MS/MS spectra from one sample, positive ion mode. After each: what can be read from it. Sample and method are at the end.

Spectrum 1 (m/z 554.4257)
81.0700:265[C6H9+] 85.1013:425[C6H13+] 89.0598:323[C4H9O2+] 95.0856:271[C7H11+] 97.1010:241[C7H13+] 101.0961:283[C6H13O+] 109.1012:249[C8H13+] 113.1324:392[C8H17+] 117.0546:680[C5H9O3+] 117.0910:999[C6H13O2+]
Call: Ion C28H60NO9+, likely [M+NH4]+ of C28H56O9; structure open. Retention 11.1 min.

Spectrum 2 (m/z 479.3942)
81.0700:321[C6H9+] 83.0857:356[C6H11+] 85.1013:498[C6H13+] 95.0855:544[C7H11+] 97.1013:291[C7H13+] 107.0856:353[C8H11+] 109.1015:462[C8H13+] 113.1324:289[C8H17+] 117.0911:999[C6H13O2+] 121.1011:339
Call: The ion is C26H55O7+. Likely class: Organooxygen compounds. A better scan would help confirm this. Retention 11.2 min.

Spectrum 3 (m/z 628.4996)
83.0857:317[C6H11+] 87.0805:205[C5H11O+] 89.0599:212[C4H9O2+] 95.0856:178[C7H11+] 101.0962:999[C6H13O+] 103.0754:420[C5H11O2+] 117.0911:931[C6H13O2+] 145.1224:216[C8H17O2+] 159.1381:426[C9H19O2+] 628.4979:225[C32H70NO10+ precursor]
Call: Ion C32H70NO10+, likely [M+NH4]+ of C32H66O10; structure open. Likely class: Organooxygen compounds. Retention 11.1 min.

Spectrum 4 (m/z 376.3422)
83.0857:213[C6H11+] 85.1013:999[C6H13+] 89.0598:710 95.0858:190[C7H11+] 109.1014:172[C8H13+] 117.0910:373[C6H13O2+] 133.0862:210 151.0968:891[C6H15O4+] 171.1379:518[C10H19O2+] 333.3009:308[C19H41O4+ (loss of C2H5N)]
Call: Tentative composition C21H46NO4+. Retention 11.2 min.

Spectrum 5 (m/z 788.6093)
85.0760:38 97.1014:40 101.0961:121[C6H13O+] 115.0753:45[C6H11O2+] 115.1118:634[C7H15O+] 117.0910:368[C6H13O2+] 126.1026:293 173.1537:999[C10H21O2+] 175.1329:74[C9H19O3+] 231.1956:94[C13H27O3+]
Call: Ion C40H86NO13+, likely [M+NH4]+ of C40H82O13; structure open. Retention 11.3 min.
Ranked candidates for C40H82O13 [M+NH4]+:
CCCCOCC(C)OCC(C)OCC(C)OCC(C)OCC(C)OCC(C)OCC(C)OCC(C)OCC(C)OCC(C)OCC(C)OCC(C)O, p=0.49
CCCCOC(C)COC(C)COC(C)COC(C)COC(C)COC(C)COC(C)COC(C)COC(C)COC(C)COC(C)COC(C)CO, p=0.15
none of these, p=0.36

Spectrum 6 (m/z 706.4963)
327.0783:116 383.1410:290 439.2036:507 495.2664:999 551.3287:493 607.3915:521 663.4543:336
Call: Ranked ion formulas (unconfirmed): C44H69NO4P+ (98% of fragment height). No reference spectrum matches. Retention 11.3 min.

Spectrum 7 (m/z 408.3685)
85.1013:850[C6H13+] 89.0598:999 99.1167:90[C7H15+] 117.0911:293[C6H13O2+] 131.1067:87[C7H15O2+] 133.0859:302 195.1228:669[C8H19O5+] 257.2477:101 391.3422:200[C22H47O5+ (loss of NH3)] 408.3680:108[C22H50NO5+ precursor]
Call: Tentatively 2-[2-[2-(2-tetradecoxyethoxy)ethoxy]ethoxy]ethanol, CCCCCCCCCCCCCCOCCOCCOCCOCCO or a related isomer (C22H46O5, [M+NH4]+). Likely class: Organooxygen compounds. Retention 11.3 min.
Ranked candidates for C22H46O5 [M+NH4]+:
CCCCCCCCCCOCC(C)OCC(C)OCC(C)OCC(C)O, p=0.25
2-[2-[2-(2-tetradecoxyethoxy)ethoxy]ethoxy]ethanol, CCCCCCCCCCCCCCOCCOCCOCCOCCO, p=0.14
1-[2-[2-[2-(2-butoxyethoxy)ethoxy]ethoxy]ethoxy]decane, CCCCCCCCCCOCCOCCOCCOCCOCCCC, p=0.10
none of these, p=0.51

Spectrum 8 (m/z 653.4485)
86.0966:298[C5H12N+] 100.1121:999[C6H14N+] 228.1596:155[C12H22NO3+] 285.2174:99[C15H29N2O3+] 299.2330:59[C16H31N2O3+] 313.2485:207[C17H33N2O3+] 327.2279:56[C17H31N2O4+] 341.2438:186[C18H33N2O4+] 625.4537:334[C33H61N4O7+ (loss of CO)] 653.4518:109[C34H61N4O8+ precursor]
Call: Tentatively Sporidesmolide II, CCC(C)C1N=C(O)C(C(C)C)OC(=O)C(CC(C)C)N(C)C(=O)C(C(C)C)N=C(O)C(C(C)C)OC(=O)C(CC(C)C)N=C1O or a related isomer (C34H60N4O8, [M+H]+). Retention 11.1 min.
Ranked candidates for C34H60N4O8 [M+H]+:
Sporidesmolide II, CCC(C)C1N=C(O)C(C(C)C)OC(=O)C(CC(C)C)N(C)C(=O)C(C(C)C)N=C(O)C(C(C)C)OC(=O)C(CC(C)C)N=C1O, p=0.62
CC(C)CC1NC(=O)C(C(C)C)NC(=O)C(C(C)C)OC(=O)C(CC(C)C)N(C)C(=O)C(C(C)C)NC(=O)C(CC(C)C)OC1=O, p=0.08
none of these, p=0.30

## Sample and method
Source given for the study: environmental samples
MS platform: Q Exactive
Material: aerosol filter extract
Title: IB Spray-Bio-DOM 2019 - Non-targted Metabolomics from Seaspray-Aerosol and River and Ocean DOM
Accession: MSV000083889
